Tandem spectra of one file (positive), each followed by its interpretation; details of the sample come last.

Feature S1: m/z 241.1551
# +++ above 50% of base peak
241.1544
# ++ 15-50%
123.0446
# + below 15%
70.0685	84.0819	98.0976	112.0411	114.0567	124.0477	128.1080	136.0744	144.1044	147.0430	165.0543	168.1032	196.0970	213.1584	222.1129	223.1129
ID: The ion is C12H21N2O3+. This scan alone may not settle the call. Retention 0.4 min.
Peak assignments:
241.1544: C12H21N2O3+ (precursor)
196.0970: C10H14NO3+ (C2H7N lost)
168.1032: C9H14NO2+ (C3H7NO lost)
128.1080: C7H14NO+
123.0446: C7H7O2+
98.0976: C6H12N+
84.0819: C5H10N+

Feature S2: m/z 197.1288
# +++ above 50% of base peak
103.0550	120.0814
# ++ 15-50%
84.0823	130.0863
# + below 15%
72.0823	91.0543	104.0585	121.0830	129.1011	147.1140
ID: Tentatively Methyl l-phenylalaninate, COC(=O)C(N)Cc1ccccc1 or a related isomer (C10H13NO2, [M+NH4]+). Retention 0.5 min.
Peak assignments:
147.1140: C6H15N2O2+ (C4H2 lost)
130.0863: C6H12NO2+ (C4H5N lost)
103.0550: C8H7+ (C2H10N2O2 lost)
91.0543: C7H7+
Structure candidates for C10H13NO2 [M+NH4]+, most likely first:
Methyl l-phenylalaninate, COC(=O)C(N)Cc1ccccc1 (43%)
N-(2-hydroxy-2-phenylethyl)acetamide, CC(=O)NCC(O)c1ccccc1 (4%)
other (53%)

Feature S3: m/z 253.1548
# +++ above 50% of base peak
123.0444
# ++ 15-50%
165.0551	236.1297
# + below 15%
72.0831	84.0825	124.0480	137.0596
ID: [M+H]+ of C13H20N2O3, probably N-(4-aminobutyl)-3-(3,4-dihydroxyphenyl)propanimidic acid, NCCCCNC(=O)CCc1ccc(O)c(O)c1. Retention 0.5 min.
Peak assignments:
165.0551: C9H9O3+ (C4H12N2 lost)
137.0596: C8H9O2+
123.0444: C7H7O2+
Structure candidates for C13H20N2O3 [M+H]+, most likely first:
N-(4-aminobutyl)-3-(3,4-dihydroxyphenyl)propanimidic acid, NCCCCNC(=O)CCc1ccc(O)c(O)c1 (73%)
other (27%)

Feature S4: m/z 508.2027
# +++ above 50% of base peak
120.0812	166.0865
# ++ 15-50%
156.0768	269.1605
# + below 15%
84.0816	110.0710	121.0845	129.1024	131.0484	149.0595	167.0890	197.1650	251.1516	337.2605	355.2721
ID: Low-mass fragments fit 156.0768 C6H10N3O2+, 110.0710 C5H8N3+. Retention 0.5 min.

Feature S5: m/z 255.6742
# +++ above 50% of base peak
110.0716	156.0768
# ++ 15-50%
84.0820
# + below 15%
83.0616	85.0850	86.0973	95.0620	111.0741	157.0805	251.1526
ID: Unknown. Retention 0.5 min.

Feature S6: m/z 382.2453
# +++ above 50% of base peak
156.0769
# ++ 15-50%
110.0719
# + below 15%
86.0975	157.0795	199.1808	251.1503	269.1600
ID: Tentatively CCC(C)C(NC(=O)C(N)CC(C)C)C(=O)NC(Cc1cnc[nH]1)C(=O)O or a related isomer (C18H31N5O4, [M+H]+). Likely class: Polypeptides. Retention 0.6 min.
Peak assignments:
251.1503: C12H19N4O2+
199.1808: C11H23N2O+
156.0769: C6H10N3O2+
110.0719: C5H8N3+
86.0975: C5H12N+

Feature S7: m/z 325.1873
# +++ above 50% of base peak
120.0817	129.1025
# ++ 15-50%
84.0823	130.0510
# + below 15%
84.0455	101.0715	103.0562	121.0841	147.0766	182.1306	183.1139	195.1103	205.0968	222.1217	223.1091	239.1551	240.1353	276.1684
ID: Low-mass fragments fit 147.0766 C5H11N2O3+, 101.0715 C4H9N2O+. Retention 0.7 min.

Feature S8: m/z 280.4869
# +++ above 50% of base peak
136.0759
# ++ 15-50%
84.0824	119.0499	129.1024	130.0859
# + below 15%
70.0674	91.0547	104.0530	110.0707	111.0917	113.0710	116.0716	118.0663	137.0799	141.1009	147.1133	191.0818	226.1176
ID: Unknown. Retention 0.7 min.

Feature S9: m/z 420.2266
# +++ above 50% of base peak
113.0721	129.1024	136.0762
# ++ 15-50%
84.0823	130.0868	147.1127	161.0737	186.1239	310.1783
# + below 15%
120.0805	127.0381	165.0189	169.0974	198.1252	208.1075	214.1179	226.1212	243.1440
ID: Low-mass fragments fit 169.0974 C8H13N2O2+, 147.1127 C6H15N2O2+, 136.0762 C8H10NO+, 130.0868 C6H12NO2+. Possible markers: 136.0762 (tyrosine immonium). Retention 0.7 min.

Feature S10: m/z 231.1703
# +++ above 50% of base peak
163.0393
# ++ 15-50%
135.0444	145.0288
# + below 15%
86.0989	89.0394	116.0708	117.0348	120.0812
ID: The ion is C11H23N2O3+. This scan alone may not settle the call. Some main peaks are unassigned, so the spectrum may be mixed. Retention 0.8 min.

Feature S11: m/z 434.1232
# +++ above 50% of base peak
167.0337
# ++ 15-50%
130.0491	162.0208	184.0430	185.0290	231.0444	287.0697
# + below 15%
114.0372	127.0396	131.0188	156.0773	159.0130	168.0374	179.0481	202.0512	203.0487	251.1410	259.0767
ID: Ion C16H24N3O9S+, likely [M+H]+ of C16H23N3O9S; structure open. This scan alone may not settle the call. Retention 0.8 min.
Peak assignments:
287.0697: C11H15N2O5S+
259.0767: C6H15N2O9+
202.0512: C11H8NO3+
185.0290: C4H9O8+
184.0430: C8H10NO2S+
167.0337: C8H7O4+
159.0130: C2H7O8+
156.0773: C6H10N3O2+
127.0396: C6H7O3+
114.0372: C5H8NS+

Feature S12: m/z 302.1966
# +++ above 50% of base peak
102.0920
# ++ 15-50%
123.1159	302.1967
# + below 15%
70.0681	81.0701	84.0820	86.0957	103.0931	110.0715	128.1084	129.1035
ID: The ion is C15H28NO5+. This scan alone may not settle the call. Retention 0.8 min.
Peak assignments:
302.1967: C15H28NO5+ (precursor)
102.0920: C5H12NO+
86.0957: C5H12N+
81.0701: C6H9+
Structure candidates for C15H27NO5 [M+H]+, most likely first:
CC1(C)CC(OC(=O)CCC(=O)O)CC(C)(C)N1CCO (12%)
other (88%)

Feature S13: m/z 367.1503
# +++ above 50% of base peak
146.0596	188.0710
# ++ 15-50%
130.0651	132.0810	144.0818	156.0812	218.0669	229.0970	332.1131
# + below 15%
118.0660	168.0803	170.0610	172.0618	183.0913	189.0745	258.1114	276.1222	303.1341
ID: [M+H]+ of C17H22N2O7, probably 1-beta-D-Glucopyranosyl-L-tryptophan, NC(Cc1cn(C2OC(CO)C(O)C(O)C2O)c2ccccc12)C(=O)O. Likely class: Nucleoside and nucleotide analogues. Retention 0.8 min.
Peak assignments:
332.1131: C17H18NO6+ (H2O + NH3 lost)
303.1341: C16H19N2O4+ (CH2O2 + H2O lost)
258.1114: C12H18O6+•
229.0970: C13H13N2O2+
218.0669: C8H12NO6+
188.0710: C11H10NO2+
183.0913: C12H11N2+
170.0610: C11H8NO+
168.0803: C12H10N+
156.0812: C11H10N+
146.0596: C9H8NO+
144.0818: C10H10N+
132.0810: C9H10N+
130.0651: C9H8N+ indolylmethyl (quinolinium)
118.0660: C8H8N+
Structure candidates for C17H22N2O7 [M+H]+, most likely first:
1-beta-D-Glucopyranosyl-L-tryptophan, NC(Cc1cn(C2OC(CO)C(O)C(O)C2O)c2ccccc12)C(=O)O (71%)
Tryptophan 2-C-mannoside, NC(Cc1c(C2OC(CO)C(O)C(O)C2O)[nH]c2ccccc12)C(=O)O (9%)
other (20%)

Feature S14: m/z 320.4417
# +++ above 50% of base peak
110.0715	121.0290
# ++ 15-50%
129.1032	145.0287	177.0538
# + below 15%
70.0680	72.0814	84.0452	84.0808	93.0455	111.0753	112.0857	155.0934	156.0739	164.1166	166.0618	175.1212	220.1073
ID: Low-mass fragments fit 110.0715 C5H8N3+, 93.0455 C5H5N2+, 84.0808 C5H10N+, 84.0452 C4H6NO+, 72.0814 C4H10N+. Possible markers: 110.0715 (histidine immonium). Retention 0.8 min.

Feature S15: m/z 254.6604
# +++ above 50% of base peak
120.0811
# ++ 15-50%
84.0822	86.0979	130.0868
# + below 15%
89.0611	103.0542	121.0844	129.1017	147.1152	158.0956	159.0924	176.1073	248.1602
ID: Not annotated. Retention 1.1 min.

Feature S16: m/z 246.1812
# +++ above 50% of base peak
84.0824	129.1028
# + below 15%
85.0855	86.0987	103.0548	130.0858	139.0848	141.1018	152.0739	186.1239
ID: The ion is C11H24N3O3+. This scan alone may not settle the call. Some main peaks are unassigned, so the spectrum may be mixed. Retention 1.2 min.

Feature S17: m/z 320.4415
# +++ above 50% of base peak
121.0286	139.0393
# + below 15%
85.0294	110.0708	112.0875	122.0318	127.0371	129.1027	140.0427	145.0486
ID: Low-mass fragments fit 110.0708 C5H8N3+. Retention 1.3 min.

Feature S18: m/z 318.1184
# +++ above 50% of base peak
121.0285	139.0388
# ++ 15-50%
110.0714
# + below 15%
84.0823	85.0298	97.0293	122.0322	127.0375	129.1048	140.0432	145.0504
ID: Tentatively Benzoic acid + 1O, O-Hex, O=C(O)c1ccc(OC2OC(CO)C(O)C(O)C2O)cc1 or a related isomer (C13H16O8, [M+NH4]+). Likely class: Organooxygen compounds. Retention 1.3 min.
Peak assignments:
145.0504: C6H9O4+
139.0388: C7H7O3+
121.0285: C7H5O2+
Structure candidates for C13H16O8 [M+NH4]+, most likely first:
Benzoic acid + 1O, O-Hex, O=C(O)c1ccc(OC2OC(CO)C(O)C(O)C2O)cc1 (14%)
glucosyl salicylate, O=C(OC1OC(CO)C(O)C(O)C1O)c1ccccc1O (4%)
1-(4-Hydroxybenzoyl)glucose, O=C(OC1OC(CO)C(O)C(O)C1O)c1ccc(O)cc1 (4%)
other (78%)

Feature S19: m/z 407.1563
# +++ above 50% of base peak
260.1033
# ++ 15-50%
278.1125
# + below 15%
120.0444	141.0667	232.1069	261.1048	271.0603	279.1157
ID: Tentative composition C18H23N4O7+. Likely class: Carboxylic acids and derivatives. Retention 1.5 min.
Peak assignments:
260.1033: C13H14N3O3+
141.0667: C6H9N2O2+
120.0444: C7H6NO+

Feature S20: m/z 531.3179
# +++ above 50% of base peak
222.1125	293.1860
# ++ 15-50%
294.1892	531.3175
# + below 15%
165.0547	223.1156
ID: [M+H]+ of C28H42N4O6, probably Kukoamine A, O=C(CCc1ccc(O)c(O)c1)NCCCNCCCCNCCCNC(=O)CCc1ccc(O)c(O)c1. Likely class: Phenols. Retention 1.5 min.
Peak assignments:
531.3175: C28H43N4O6+ (precursor)
293.1860: C16H25N2O3+
222.1125: C12H16NO3+
Structure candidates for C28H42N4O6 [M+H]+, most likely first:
Kukoamine A, O=C(CCc1ccc(O)c(O)c1)NCCCNCCCCNCCCNC(=O)CCc1ccc(O)c(O)c1 (80%)
Kukoamine B, NCCCN(CCCCNCCCNC(=O)CCc1ccc(O)c(O)c1)C(=O)CCc1ccc(O)c(O)c1 (14%)
other (6%)

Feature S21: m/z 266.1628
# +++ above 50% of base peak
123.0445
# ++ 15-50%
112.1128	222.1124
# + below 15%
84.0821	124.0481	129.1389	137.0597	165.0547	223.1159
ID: Low-mass fragments fit 129.1389 C7H17N2+, 112.1128 C7H14N+. Retention 1.5 min.

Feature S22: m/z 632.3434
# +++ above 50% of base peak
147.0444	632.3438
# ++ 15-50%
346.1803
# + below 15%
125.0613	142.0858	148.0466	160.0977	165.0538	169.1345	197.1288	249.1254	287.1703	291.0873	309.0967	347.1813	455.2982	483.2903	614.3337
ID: Ion C27H50N7O8S+, likely [M+H]+ of C27H49N7O8S; structure open. This scan alone may not settle the call. Retention 1.6 min.
Peak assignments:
632.3438: C27H50N7O8S+ (precursor)
614.3337: C27H48N7O7S+ (H2O lost)
455.2982: C21H39N6O5+
309.0967: C15H17O7+
197.1288: C10H17N2O2+
169.1345: C9H17N2O+
160.0977: C7H14NO3+
142.0858: C7H12NO2+

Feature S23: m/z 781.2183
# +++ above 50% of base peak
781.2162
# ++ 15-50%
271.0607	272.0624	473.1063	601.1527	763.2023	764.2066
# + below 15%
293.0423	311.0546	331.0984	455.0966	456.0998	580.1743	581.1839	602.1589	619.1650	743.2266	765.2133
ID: Ion C33H42NaO20+, likely [M+Na]+ of C33H42O20; structure open. Retention 1.7 min.
Peak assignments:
781.2162: C33H42NaO20+ (precursor)
619.1650: C27H32NaO15+
601.1527: C27H30NaO14+
581.1839: C25H34NaO14+
473.1063: C21H22NaO11+
331.0984: C21H15O4+
311.0546: C17H11O6+
293.0423: C15H10NaO5+
271.0607: C15H11O5+

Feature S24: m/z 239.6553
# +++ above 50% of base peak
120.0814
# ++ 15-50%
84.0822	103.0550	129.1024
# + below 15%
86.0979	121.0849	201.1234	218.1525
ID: Unassigned. Retention 1.8 min.

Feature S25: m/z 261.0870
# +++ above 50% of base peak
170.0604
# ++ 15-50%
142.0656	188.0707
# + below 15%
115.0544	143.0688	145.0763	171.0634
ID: Tentatively O=C(O)C1Cc2c([nH]c3ccccc23)C(C(=O)O)N1 (C13H12N2O4, [M+H]+). Retention 1.8 min.
Peak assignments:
188.0707: C11H10NO2+ (C2H3NO2 lost)
170.0604: C11H8NO+ (C2H5NO3 lost)
145.0763: C9H9N2+
142.0656: C10H8N+
115.0544: C9H7+
Structure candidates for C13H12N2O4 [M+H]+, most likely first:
O=C(O)C1Cc2c([nH]c3ccccc23)C(C(=O)O)N1 (59%)
other (41%)

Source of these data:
Organism: Solanum tuberosum
Mass spectrometer: maXis
Study design: Metabolite profiling of potato samples, probably covering several varieties or preparations with three replicates each. The runs include blanks and standard mixes.
Preparation in this study: C18 reversed-phase UHPLC on a Bruker maXis Impact, positive polarity, LC-MS and LC-MS/MS.
Method: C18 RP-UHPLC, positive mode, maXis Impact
Title: Food potato 2018
Tags: Food, potato
